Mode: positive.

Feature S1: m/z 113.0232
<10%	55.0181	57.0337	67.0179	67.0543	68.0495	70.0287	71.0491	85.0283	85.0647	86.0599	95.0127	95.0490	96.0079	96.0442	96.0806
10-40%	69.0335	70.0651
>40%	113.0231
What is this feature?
Mass differences fit H2O to 95.0127, CO to 85.0283, CO2 to 69.0335, CH2O2 to 67.0179. By mass alone: 95.0127 C5H3O2+, 85.0283 C4H5O2+, 69.0335 C4H5O+, 67.0179 C4H3O+, 57.0337 C3H5O+, 55.0181 C3H3O+. RT = 23 s

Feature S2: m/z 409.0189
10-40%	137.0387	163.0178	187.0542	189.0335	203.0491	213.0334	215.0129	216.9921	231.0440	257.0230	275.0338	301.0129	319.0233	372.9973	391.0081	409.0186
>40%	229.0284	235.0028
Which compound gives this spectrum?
Reads as metal adduct ion. (p = 0.76). RT = 25 s

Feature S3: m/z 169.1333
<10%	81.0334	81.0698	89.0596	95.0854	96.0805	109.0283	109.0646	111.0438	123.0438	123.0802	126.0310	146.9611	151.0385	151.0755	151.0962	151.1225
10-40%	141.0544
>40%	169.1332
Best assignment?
Tentative composition C9H17N2O+. Another ion of the same compound would help confirm this. RT = 27 s

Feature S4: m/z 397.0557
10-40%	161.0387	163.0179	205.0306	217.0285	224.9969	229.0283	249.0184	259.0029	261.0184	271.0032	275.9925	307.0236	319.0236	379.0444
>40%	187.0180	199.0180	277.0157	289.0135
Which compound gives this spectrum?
Mass differences fit H2O to 379.0444. RT = 29 s

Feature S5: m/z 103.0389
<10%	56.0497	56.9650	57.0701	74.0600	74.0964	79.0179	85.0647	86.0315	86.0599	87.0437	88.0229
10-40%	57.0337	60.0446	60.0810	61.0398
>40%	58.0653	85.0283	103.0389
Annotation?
Mass differences fit H2O to 85.0283, CH2O2 to 57.0337. Likely formula C4H6O3 ([M+H]+, ion C4H7O3+). (p = 0.73). RT = 30 s

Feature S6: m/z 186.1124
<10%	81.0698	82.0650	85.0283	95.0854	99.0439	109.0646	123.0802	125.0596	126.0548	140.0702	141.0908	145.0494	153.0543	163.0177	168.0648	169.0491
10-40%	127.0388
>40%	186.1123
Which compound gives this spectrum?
Mass differences fit CH3NO to 141.0908, C2H6O to 140.0702, C3H9N to 127.0388. By mass alone: 141.0908 C8H13O2+, 127.0388 C6H7O3+, 126.0548 C6H8NO2+, 125.0596 C7H9O2+, 123.0802 C8H11O+, 85.0283 C4H5O2+, 82.0650 C5H8N+, 81.0698 C6H9+. RT = 31 s

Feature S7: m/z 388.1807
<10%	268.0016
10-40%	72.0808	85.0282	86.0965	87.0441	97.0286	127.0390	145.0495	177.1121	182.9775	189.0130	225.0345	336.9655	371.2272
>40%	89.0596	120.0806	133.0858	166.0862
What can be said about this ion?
Tentative composition C14H30NO11+. A better scan would help confirm this. (p = 0.81). RT = 33 s

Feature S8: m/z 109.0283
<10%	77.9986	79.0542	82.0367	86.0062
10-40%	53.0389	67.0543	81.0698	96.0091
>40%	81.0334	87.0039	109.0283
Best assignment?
Mass differences fit CO to 81.0334. Tentatively 5-Hydroxymethyl-2-furancarboxaldehyde, O=Cc1ccc(CO)o1 (C6H6O3, [M+H-H2O]+). (p = 0.55). RT = 34 s.
Candidates, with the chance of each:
5-Hydroxymethyl-2-furancarboxaldehyde, O=Cc1ccc(CO)o1 as [M+H-H2O]+, p=0.55
1,4-benzoquinone, O=C1C=CC(=O)C=C1 as [M+H]+, p=0.04
something else, p=0.41

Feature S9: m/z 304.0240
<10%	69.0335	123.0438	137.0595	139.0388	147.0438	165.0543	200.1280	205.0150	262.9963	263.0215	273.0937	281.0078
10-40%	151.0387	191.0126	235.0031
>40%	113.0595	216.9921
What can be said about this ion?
By mass alone: 123.0438 C7H7O2+, 113.0595 C6H9O2+. RT = 36 s

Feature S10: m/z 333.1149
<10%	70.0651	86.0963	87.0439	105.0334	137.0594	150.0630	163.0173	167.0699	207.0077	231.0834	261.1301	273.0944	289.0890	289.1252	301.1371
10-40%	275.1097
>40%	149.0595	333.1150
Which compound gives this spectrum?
Mass differences fit CO2 to 289.1252, C2H4O2 to 273.0944. Tentative composition C18H21O4S+. (p = 0.57). RT = 39 s

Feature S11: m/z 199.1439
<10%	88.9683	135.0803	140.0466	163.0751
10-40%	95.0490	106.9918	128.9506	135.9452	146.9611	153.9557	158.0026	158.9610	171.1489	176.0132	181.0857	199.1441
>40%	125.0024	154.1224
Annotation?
Mass differences fit CO to 171.1489, CH3NO to 154.1224. Tentative composition C10H19N2O2+. Some main peaks are unassigned, so the spectrum may be mixed. RT = 121 s

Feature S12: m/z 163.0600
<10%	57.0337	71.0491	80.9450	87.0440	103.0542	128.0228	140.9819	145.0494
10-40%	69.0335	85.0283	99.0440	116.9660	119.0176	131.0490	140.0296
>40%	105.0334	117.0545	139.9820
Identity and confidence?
Mass differences fit CH2O2 to 117.0545, CH2O2 + H2O to 99.0440. The ion is C6H11O5+. Some main peaks are unassigned, so the spectrum may be mixed. RT = 124 s

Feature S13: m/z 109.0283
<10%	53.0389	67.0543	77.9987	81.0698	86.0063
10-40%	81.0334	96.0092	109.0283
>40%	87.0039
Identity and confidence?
Mass differences fit CO to 81.0334. The ion is C6H5O2+. Some main peaks are unassigned, so the spectrum may be mixed. RT = 129 s

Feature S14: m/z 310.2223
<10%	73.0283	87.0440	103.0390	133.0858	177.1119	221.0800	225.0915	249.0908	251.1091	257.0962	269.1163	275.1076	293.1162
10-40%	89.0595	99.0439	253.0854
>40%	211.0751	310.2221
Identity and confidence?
Tentative composition C14H32NO6+. This spectrum alone may not be enough to confirm it. RT = 144 s

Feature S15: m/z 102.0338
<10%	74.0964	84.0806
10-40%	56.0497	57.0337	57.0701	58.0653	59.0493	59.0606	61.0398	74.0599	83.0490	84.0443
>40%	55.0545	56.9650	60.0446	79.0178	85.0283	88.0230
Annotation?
Not annotated. RT = 173 s

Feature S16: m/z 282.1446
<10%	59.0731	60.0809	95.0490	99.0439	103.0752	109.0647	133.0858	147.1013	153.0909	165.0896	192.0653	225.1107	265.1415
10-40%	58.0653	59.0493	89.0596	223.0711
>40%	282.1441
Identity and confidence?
Mass differences fit C3H9N to 223.0711. By mass alone: 133.0858 C6H13O3+, 103.0752 C5H11O2+, 99.0439 C5H7O2+, 95.0490 C6H7O+, 89.0596 C4H9O2+, 60.0809 C3H10N+, 59.0493 C3H7O+, 58.0653 C3H8N+. Often a marker: 89.0596 (polyethylene glycol unit); isomers are possible. Tentative formulas, best first: C13H20N3O4+ (97% of fragment height). Top candidate: [M+H]+ of C13H19N3O4. RT = 179 s

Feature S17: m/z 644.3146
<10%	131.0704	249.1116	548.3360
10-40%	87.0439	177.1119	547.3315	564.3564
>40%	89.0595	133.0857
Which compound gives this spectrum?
Mass differences fit SO3 to 564.3564. Tentatively O=S(=O)(O)OCCOCCOCCOCCOCCOCCOCCOCCOCCOCCOCCOCCO (C24H50O16S, [M+NH4]+). (p = 0.64). RT = 182 s.
Candidates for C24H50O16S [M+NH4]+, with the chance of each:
O=S(=O)(O)OCCOCCOCCOCCOCCOCCOCCOCCOCCOCCOCCOCCO, p=0.64
something else, p=0.36

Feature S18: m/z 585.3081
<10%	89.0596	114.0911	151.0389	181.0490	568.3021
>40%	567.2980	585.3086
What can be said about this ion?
Mass differences fit H2O to 567.2980. Tentative formulas, best first: C37H42N2NaO3+ (81% of fragment height); C33H46ClN2O5+ (81% of fragment height). RT = 187 s

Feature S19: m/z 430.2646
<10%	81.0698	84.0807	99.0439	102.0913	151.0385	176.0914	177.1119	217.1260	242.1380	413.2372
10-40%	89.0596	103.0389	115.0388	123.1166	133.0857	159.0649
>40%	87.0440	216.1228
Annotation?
Tentative composition C18H40NO10+. A better scan would help confirm this. (p = 0.89). RT = 195 s

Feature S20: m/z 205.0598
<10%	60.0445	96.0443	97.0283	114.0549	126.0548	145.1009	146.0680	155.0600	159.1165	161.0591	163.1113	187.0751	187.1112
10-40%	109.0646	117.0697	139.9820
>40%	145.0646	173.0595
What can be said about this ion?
The ion is C6H15NaO4P+. Another ion of the same compound would help confirm this. Some main peaks are unassigned, so the spectrum may be mixed. RT = 209 s

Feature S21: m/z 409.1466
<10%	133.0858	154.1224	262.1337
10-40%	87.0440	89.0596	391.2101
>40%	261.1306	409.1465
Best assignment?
By mass alone: 154.1224 C9H16NO+, 133.0858 C6H13O3+, 89.0596 C4H9O2+, 87.0440 C4H7O2+. RT = 212 s

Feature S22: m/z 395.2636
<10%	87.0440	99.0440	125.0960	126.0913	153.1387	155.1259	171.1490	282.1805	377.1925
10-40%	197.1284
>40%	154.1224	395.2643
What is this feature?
By mass alone: 171.1490 C9H19N2O+, 154.1224 C9H16NO+, 126.0913 C7H12NO+, 125.0960 C8H13O+. RT = 234 s

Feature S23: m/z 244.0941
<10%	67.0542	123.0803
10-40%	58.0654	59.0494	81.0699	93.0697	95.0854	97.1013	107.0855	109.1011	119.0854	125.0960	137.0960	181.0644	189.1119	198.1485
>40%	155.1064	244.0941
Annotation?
By mass alone: 137.0960 C9H13O+, 125.0960 C8H13O+, 109.1011 C8H13+, 97.1013 C7H13+, 95.0854 C7H11+, 81.0699 C6H9+, 59.0494 C3H7O+, 58.0654 C3H8N+. Tentative formulas, best first: C9H19KNO4+ (89% of fragment height). RT = 237 s

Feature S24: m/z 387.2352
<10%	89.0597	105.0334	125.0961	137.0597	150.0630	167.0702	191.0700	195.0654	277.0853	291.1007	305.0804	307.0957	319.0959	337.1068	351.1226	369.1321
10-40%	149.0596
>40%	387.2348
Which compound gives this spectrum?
By mass alone: 167.0702 C9H11O3+, 89.0597 C4H9O2+. RT = 251 s

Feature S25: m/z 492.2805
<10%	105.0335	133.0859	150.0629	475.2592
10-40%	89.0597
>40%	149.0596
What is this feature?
Tentatively O=C(OCCOCCOCCOCCOCCOCCOCCOCCO)c1ccccc1 (C23H38O10, [M+NH4]+). Likely class: Benzene and substituted derivatives. (p = 0.69). RT = 262 s.
Candidates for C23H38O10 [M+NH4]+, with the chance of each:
O=C(OCCOCCOCCOCCOCCOCCOCCOCCO)c1ccccc1, p=0.69
something else, p=0.31

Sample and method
Source given for the study: built environment
Acquired on: Q Exactive
Setting: research building
Material: linoleum surface swab
Extract: 50% ethanol
Surface location: floor_Lab
Method: C18 positive ESI Q Exactive Plus
Dataset: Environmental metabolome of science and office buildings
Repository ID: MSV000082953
